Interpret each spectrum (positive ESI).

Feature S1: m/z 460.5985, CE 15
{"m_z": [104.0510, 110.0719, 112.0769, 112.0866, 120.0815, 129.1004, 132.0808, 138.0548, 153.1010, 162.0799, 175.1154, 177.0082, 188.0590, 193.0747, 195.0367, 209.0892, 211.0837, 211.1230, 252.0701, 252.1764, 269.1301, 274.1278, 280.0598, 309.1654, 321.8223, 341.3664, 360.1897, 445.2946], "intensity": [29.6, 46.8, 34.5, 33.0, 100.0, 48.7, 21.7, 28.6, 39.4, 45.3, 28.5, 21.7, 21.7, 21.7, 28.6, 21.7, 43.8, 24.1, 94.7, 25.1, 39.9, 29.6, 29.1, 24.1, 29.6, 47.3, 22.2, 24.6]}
Fragments with one fitting formula: 132.0808 C9H10N+, 120.0815 C8H10N+, 112.0866 C5H10N3+. Commonly read as 120.0815 (phenylalanine immonium), though other structures fit. The spectrum may be mixed. Retention time: 418 s.

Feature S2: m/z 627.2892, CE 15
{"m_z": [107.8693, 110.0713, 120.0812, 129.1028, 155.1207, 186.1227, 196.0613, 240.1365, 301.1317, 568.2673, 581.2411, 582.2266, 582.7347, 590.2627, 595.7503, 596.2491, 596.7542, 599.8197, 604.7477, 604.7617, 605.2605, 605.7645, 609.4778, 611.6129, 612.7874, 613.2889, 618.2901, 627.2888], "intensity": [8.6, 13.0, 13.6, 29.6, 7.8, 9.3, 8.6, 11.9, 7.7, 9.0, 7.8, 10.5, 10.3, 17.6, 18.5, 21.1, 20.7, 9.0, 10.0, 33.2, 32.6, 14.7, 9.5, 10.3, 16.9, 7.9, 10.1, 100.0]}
Neutral losses: CH5N to 596.2491. Fragments with one fitting formula: 129.1028 C6H13N2O+, 120.0812 C8H10N+, 110.0713 C5H8N3+. Commonly read as 120.0812 (phenylalanine immonium), 110.0713 (histidine immonium), though other structures fit. The spectrum may be mixed. Retention time: 438 s.

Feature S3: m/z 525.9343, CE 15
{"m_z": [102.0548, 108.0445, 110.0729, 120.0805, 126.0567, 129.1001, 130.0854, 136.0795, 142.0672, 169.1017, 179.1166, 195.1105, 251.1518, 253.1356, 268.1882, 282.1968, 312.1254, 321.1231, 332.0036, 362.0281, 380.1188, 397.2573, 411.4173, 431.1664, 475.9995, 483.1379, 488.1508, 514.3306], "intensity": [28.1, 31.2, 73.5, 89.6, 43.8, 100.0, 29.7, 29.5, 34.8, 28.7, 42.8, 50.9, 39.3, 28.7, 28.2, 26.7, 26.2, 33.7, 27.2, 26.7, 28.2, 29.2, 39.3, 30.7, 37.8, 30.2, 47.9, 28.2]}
Fragments with one fitting formula: 169.1017 C13H13+, 120.0805 C8H10N+, 108.0445 C6H6NO+, 102.0548 C4H8NO2+. Commonly read as 120.0805 (phenylalanine immonium), though other structures fit. The spectrum may be mixed. Retention time: 422 s.

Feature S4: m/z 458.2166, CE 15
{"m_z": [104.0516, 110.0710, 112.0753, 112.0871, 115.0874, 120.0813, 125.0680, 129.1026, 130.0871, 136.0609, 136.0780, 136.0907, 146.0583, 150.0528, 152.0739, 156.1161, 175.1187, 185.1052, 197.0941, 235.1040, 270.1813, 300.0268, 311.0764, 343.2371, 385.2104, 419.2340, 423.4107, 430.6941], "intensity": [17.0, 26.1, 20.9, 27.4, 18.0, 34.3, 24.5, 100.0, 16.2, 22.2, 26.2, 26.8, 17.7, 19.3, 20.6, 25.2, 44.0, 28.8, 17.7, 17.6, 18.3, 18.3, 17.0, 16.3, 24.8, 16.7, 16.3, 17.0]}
Fragments with one fitting formula: 130.0871 C6H12NO2+, 129.1026 C6H13N2O+, 120.0813 C8H10N+, 115.0874 C5H11N2O+, 112.0871 C5H10N3+, 110.0710 C5H8N3+. Commonly read as 120.0813 (phenylalanine immonium), 110.0710 (histidine immonium), though other structures fit. The spectrum may be mixed. Retention time: 407 s.

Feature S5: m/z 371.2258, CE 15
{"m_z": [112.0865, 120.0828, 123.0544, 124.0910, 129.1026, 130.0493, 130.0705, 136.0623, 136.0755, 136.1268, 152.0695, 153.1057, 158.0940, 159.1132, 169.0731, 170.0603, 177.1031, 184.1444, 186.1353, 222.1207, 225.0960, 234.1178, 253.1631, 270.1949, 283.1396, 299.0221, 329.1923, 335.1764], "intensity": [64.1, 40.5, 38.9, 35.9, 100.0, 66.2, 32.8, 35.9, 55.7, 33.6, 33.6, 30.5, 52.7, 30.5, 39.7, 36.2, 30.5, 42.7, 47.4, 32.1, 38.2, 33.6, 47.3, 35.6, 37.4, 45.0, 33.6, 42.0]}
Fragments with one fitting formula: 159.1132 C7H15N2O2+, 129.1026 C6H13N2O+, 112.0865 C5H10N3+. Retention time: 409 s.

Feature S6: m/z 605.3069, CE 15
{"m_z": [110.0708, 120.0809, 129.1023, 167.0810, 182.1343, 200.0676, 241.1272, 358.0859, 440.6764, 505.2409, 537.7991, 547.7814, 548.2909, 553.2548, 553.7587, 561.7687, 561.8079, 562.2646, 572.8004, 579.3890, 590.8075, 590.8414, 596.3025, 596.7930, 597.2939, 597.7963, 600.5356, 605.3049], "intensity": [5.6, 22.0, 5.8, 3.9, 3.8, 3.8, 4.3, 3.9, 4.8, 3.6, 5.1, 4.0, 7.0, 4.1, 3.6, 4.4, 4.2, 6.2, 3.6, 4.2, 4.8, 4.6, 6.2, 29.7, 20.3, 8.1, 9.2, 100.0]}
Fragments with one fitting formula: 120.0809 C8H10N+, 110.0708 C5H8N3+. Commonly read as 120.0809 (phenylalanine immonium), 110.0708 (histidine immonium), though other structures fit. The spectrum may be mixed. Retention time: 429 s.

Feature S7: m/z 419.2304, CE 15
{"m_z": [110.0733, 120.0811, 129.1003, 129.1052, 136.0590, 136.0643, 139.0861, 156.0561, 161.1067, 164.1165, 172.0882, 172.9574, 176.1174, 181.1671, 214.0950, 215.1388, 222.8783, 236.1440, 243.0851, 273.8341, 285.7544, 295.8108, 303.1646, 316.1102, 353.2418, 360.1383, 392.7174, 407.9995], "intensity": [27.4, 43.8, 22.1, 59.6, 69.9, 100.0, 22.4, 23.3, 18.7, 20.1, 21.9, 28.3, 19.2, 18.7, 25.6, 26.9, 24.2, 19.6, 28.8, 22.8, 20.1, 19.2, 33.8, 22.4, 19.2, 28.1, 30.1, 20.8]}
Fragments with one fitting formula: 120.0811 C8H10N+. Commonly read as 120.0811 (phenylalanine immonium), though other structures fit. The spectrum may be mixed. Retention time: 435 s.

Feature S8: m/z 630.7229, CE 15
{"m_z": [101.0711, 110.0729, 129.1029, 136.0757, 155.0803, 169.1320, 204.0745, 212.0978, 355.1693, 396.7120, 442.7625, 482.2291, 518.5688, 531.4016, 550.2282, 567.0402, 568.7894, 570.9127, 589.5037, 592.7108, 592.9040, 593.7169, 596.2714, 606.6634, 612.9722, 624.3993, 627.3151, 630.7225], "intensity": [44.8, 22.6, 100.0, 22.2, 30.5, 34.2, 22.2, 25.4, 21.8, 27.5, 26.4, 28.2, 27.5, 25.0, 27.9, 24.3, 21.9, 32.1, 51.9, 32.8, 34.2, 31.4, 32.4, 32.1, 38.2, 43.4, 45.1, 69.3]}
Fragments with one fitting formula: 129.1029 C6H13N2O+, 101.0711 C4H9N2O+. The spectrum may be mixed. Retention time: 415 s.

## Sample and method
Instrument: Waters SYNAPT G2-S
